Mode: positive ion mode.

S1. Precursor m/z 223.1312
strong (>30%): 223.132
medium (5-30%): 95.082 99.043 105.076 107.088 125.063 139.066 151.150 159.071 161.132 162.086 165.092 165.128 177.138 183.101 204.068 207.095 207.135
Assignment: Tentative composition C13H19O3+. Possibly formed in the source. Observed at 3.4 min.

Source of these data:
MS platform: maXis
Method: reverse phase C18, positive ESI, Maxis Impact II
Run type: blank
Title: Lululemon clothes study
Repository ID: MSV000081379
